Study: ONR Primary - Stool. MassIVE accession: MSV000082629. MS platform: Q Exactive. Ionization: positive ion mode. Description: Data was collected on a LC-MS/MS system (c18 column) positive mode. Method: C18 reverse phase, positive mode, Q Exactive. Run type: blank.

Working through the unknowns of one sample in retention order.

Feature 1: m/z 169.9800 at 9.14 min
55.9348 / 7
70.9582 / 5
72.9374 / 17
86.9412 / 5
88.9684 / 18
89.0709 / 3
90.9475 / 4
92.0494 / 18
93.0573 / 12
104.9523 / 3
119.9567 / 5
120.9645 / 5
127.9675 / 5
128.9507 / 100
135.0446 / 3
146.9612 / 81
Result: Likely inorganic or metal-containing ion.

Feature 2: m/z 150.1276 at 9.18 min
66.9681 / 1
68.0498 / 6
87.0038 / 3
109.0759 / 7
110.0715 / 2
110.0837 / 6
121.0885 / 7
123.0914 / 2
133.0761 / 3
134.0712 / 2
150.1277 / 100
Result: The ion is C10H16N+.

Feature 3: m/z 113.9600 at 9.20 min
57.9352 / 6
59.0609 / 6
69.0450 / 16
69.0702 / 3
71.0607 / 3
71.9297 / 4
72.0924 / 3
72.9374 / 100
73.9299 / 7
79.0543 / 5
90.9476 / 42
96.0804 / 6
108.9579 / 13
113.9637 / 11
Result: Likely inorganic or metal-containing ion.

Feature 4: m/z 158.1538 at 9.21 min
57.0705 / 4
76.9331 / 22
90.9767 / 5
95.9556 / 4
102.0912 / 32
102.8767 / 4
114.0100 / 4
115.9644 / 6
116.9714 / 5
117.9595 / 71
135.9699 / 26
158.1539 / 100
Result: Neutral losses: C4H8 to 102.0912. Fragments: 102.0912 C5H12NO+, 57.0705 C4H9+. Likely formula C9H19NO ([M+H]+, ion C9H20NO+).

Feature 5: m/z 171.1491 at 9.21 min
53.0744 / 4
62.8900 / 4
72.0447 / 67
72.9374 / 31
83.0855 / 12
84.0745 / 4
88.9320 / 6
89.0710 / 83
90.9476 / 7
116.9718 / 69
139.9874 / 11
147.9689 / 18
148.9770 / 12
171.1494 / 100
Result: Fragments: 89.0710 C3H9N2O+, 83.0855 C6H11+, 72.0447 C3H6NO+. [M+H]+ of C9H18N2O; best candidate, uncertain: 3-Cyclohexyl-1,1-dimethylurea, CN(C)C(=O)NC1CCCCC1.
Structure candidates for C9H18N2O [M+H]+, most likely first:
  3-Cyclohexyl-1,1-dimethylurea, CN(C)C(=O)NC1CCCCC1, p=0.51
  other, p=0.49

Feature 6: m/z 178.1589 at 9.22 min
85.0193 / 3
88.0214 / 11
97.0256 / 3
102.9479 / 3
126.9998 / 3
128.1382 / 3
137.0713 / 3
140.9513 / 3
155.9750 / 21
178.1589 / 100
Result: Ion formula probably C12H20N+. A better scan would help confirm this.

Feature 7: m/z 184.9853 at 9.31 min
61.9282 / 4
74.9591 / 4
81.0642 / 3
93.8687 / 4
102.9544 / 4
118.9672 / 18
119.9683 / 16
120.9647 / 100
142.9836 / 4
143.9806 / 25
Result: Likely inorganic or metal-containing ion.

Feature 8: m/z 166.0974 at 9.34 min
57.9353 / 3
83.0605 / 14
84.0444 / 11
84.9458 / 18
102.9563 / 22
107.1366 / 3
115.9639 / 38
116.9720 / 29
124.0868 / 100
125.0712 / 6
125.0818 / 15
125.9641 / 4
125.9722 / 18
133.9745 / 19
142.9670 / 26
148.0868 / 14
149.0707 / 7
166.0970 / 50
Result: Neutral losses: H2O to 148.0868, C2H2O to 124.0868. The ion is C8H12N3O+. A better scan would help confirm this.

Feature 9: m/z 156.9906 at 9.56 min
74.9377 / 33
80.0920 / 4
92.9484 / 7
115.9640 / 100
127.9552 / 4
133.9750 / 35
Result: Likely inorganic or metal-containing ion.

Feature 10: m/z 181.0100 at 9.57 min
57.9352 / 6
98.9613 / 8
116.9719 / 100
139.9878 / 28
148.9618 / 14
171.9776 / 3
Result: Likely inorganic or metal-containing ion.

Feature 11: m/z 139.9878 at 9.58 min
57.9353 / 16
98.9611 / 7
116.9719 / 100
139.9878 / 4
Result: Likely inorganic or metal-containing ion.

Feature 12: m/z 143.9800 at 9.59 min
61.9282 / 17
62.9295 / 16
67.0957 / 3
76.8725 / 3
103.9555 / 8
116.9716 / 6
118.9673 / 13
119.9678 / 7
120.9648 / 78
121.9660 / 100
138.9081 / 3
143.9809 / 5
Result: Likely inorganic or metal-containing ion.

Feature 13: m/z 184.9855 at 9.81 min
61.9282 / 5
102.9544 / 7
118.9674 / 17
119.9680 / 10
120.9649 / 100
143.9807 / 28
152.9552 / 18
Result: Likely inorganic or metal-containing ion.

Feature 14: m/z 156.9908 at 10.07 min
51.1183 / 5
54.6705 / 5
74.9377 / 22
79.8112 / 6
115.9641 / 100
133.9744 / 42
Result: Reads as nickel adduct ion (NiC4H7N2O+).

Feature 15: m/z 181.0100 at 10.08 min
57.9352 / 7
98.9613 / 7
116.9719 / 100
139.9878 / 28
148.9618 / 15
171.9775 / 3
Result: Likely inorganic or metal-containing ion.

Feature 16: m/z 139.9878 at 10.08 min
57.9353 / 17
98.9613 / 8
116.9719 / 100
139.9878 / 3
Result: Likely inorganic or metal-containing ion.
